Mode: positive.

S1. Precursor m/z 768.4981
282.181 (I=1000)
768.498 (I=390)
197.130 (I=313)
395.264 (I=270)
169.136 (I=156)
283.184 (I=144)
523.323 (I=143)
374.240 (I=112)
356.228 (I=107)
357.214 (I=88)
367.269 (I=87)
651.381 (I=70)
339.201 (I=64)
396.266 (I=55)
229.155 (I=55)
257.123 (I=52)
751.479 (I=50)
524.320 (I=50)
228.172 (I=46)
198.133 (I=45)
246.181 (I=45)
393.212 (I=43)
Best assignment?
Tentative composition C36H66N9O9+. Confidence 0.55. tR 6.1 min.
Assigned peaks: 197.130 C10H17N2O2+; 228.172 C11H22N3O2+; 229.155 C11H21N2O3+; 651.381 C30H51N8O8+; 751.479 C36H63N8O9+ (loss of NH3); 768.498 C36H66N9O9+ precursor

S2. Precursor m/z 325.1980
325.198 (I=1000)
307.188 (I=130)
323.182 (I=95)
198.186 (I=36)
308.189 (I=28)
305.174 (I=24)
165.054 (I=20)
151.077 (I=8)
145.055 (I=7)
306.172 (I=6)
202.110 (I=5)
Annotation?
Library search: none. No formula scored well. Small ions: 151.077 C9H11O2+. tR 4.3 min.

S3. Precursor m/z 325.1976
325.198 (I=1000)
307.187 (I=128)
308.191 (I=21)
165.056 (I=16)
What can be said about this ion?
Tentative composition C16H30NaO5+. This scan alone may not settle the call. Confidence 0.71. tR 4.5 min.
Assigned peaks: 307.187 C16H28NaO4+ (loss of H2O); 325.198 C16H30NaO5+ precursor

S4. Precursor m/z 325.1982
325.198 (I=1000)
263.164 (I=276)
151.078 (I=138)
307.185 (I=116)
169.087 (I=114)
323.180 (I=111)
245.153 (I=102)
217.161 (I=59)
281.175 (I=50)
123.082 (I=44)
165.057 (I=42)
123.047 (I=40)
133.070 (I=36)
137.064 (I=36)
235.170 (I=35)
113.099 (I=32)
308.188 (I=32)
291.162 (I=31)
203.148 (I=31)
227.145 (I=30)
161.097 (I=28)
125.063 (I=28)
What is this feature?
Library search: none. No formula scored well. Small ions: 123.082 C8H11O+. tR 4.1 min.

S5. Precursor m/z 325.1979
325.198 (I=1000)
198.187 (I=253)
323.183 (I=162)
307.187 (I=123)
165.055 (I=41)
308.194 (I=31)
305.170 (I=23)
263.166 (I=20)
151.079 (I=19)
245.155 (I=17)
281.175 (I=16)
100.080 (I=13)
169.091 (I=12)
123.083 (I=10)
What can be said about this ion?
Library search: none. No formula scored well. tR 4.2 min.

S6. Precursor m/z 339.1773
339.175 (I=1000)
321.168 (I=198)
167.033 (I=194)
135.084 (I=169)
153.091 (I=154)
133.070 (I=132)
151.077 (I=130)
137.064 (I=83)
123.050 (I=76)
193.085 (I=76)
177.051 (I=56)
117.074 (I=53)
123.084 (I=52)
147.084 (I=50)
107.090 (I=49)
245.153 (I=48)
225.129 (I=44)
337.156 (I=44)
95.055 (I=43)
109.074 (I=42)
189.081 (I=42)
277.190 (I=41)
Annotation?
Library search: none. No formula scored well. Losses from the precursor: H2O to 321.168. tR 4.1 min.

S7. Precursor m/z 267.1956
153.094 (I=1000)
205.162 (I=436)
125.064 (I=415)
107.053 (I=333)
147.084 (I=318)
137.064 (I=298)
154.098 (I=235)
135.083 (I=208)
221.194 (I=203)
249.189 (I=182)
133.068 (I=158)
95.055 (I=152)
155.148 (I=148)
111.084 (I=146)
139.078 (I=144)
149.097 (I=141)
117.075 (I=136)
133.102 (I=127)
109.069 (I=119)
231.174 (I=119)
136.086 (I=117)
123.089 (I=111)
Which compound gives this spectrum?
Composition C16H27O3+; not identified further. This scan alone may not settle the call. Some main peaks are unassigned, so the spectrum may be mixed. tR 4.7 min.

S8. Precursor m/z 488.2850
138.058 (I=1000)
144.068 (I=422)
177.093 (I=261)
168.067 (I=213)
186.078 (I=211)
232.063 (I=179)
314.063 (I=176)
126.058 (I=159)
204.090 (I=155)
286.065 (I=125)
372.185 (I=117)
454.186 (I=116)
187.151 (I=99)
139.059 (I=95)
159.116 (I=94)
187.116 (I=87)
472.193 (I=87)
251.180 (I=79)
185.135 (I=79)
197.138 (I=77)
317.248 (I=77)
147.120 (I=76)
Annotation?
Tentative composition C24H42NO9+. Some main peaks are unassigned, so the spectrum may be mixed. tR 4.8 min.

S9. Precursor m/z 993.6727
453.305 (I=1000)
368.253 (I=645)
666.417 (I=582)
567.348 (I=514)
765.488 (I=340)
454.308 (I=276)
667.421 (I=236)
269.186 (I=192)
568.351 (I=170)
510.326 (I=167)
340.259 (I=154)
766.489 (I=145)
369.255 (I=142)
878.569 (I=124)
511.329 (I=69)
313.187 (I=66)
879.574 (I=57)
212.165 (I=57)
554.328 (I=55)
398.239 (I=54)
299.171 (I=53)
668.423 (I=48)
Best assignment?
Likely formula C49H88N10O11 ([M+H]+, ion C49H89N10O11+). Confidence 0.78. tR 6.0 min.
Assigned peaks: 212.165 C12H22NO2+

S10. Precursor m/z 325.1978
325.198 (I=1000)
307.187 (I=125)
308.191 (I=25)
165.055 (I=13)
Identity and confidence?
Tentative composition C16H30NaO5+. This scan alone may not settle the call. tR 4.4 min.

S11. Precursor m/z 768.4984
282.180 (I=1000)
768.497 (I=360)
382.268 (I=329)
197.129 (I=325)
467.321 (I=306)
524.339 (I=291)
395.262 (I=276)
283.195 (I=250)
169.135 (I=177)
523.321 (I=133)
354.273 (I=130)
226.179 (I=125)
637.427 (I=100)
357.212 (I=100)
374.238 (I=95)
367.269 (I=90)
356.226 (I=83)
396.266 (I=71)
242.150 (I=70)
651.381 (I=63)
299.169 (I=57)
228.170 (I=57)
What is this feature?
Tentative composition C36H66N9O9+. Confidence 0.55. tR 6.2 min.
Assigned peaks: 169.135 C9H17N2O+; 197.129 C10H17N2O2+; 226.179 C9H20N7+; 283.195 C17H23N4+; 299.169 C8H23N6O6+; 523.321 C20H43N8O8+; 651.381 C30H51N8O8+; 768.497 C36H66N9O9+ precursor

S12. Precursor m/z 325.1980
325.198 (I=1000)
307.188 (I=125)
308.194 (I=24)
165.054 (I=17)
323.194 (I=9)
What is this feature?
Tentative composition C16H30NaO5+. This scan alone may not settle the call. Confidence 0.69. tR 4.4 min.
Assigned peaks: 165.054 C7H10NaO3+; 307.188 C16H28NaO4+ (loss of H2O)

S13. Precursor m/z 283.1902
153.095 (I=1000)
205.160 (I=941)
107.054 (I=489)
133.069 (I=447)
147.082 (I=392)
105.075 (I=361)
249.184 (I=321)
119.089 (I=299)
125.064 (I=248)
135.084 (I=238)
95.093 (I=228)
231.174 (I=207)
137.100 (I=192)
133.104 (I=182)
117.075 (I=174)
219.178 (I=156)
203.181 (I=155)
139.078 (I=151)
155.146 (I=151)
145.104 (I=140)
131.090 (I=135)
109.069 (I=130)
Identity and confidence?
Tentative composition C16H27O4+. Some main peaks are unassigned, so the spectrum may be mixed. tR 4.5 min.

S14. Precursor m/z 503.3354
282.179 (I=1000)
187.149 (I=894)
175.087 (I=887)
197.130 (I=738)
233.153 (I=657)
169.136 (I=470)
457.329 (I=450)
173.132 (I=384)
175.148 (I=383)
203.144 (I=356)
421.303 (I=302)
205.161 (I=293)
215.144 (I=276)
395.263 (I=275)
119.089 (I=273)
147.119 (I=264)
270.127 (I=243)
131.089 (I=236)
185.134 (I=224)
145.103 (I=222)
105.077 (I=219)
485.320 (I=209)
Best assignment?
Tentative composition C30H47O6+. tR 4.8 min.

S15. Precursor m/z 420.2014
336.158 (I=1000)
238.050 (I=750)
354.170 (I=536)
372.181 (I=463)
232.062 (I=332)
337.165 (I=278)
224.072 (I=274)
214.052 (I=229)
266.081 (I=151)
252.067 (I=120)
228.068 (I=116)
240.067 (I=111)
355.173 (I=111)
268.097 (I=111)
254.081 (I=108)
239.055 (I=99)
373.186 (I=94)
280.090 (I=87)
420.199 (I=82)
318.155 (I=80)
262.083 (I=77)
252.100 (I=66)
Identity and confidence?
Likely formula C22H29NO7 ([M+H]+, ion C22H30NO7+). Confidence 0.83. tR 4.9 min.
Assigned peaks: 214.052 C12H8NO3+; 224.072 C14H10NO2+; 228.068 C13H10NO3+; 232.062 C12H10NO4+; 238.050 C11H10O6+•; 254.081 C12H14O6+•; 266.081 C13H14O6+•; 268.097 C13H16O6+•; 318.155 C14H24NO7+; 336.158 C18H24O6+•; 337.165 C18H25O6+ (loss of C4H5NO); 372.181 C21H26NO5+ (loss of CH4O2)

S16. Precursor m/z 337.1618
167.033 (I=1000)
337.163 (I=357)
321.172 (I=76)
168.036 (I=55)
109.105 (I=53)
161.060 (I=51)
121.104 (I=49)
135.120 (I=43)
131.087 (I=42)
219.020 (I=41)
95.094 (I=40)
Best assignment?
Tentative composition C16H26NaO6+. Confidence 0.57. tR 4.1 min.
Assigned peaks: 131.087 C10H11+; 161.060 C10H9O2+; 167.033 C6H8NaO4+; 337.163 C16H26NaO6+ precursor

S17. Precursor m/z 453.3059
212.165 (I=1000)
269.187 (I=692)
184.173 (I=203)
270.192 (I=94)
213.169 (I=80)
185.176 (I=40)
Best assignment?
Tentative composition C23H41N4O5+. Confidence 0.70. tR 6.2 min.
Assigned peaks: 212.165 C12H22NO2+; 269.187 C14H25N2O3+

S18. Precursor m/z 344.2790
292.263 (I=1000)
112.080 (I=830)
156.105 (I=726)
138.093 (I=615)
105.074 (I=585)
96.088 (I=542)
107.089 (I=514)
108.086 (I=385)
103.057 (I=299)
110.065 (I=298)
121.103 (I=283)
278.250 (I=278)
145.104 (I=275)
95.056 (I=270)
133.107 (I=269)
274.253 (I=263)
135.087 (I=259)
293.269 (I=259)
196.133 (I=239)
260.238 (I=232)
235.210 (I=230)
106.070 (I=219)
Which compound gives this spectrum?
Composition C19H38NO4+; not identified further. Some main peaks are unassigned, so the spectrum may be mixed. tR 5.0 min.

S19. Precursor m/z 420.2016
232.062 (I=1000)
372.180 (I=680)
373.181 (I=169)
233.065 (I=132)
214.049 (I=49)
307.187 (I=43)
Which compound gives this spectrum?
Tentative composition C22H30NO7+. Confidence 0.54. tR 4.7 min.
Chance of each structure for C22H29NO7 [M+H]+: 0.14 Torrubiellone A, CCC(C=CC=CC=CC(=O)c1c(O)c(C2(O)CCC(O)CC2)cn(O)c1=O)CO; 0.86 none of these
Assigned peaks: 232.062 C12H10NO4+; 372.180 C21H26NO5+ (loss of CH4O2)

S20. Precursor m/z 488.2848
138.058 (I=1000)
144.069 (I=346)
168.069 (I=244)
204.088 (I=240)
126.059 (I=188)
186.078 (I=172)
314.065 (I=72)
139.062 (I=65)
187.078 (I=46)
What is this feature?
Tentative composition C24H42NO9+. This scan alone may not settle the call. Some main peaks are unassigned, so the spectrum may be mixed. tR 4.8 min.

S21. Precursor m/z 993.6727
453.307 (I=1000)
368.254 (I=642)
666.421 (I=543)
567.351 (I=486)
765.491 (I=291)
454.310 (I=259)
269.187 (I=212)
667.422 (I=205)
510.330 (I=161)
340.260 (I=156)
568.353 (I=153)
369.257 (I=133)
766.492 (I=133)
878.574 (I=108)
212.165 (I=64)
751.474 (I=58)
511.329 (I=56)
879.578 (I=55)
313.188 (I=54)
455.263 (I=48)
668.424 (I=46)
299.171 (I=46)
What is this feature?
Likely formula C49H88N10O11 ([M+H]+, ion C49H89N10O11+). Confidence 0.78. tR 5.9 min.
Assigned peaks: 212.165 C12H22NO2+

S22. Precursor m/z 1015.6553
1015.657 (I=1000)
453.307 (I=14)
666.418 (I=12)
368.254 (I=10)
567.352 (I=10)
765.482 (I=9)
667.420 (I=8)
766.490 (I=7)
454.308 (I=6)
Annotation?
Tentative composition C49H88N10NaO11+. This ion alone may not settle the call. Confidence 0.69. tR 5.9 min.

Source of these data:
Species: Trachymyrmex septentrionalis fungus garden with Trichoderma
MS platform: impact
Preparation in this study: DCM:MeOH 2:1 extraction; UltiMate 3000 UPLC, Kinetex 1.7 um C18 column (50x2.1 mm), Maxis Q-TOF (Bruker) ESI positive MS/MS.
Sample: material: fungus garden; extract: dichloromethane-methanol 2:1
Study: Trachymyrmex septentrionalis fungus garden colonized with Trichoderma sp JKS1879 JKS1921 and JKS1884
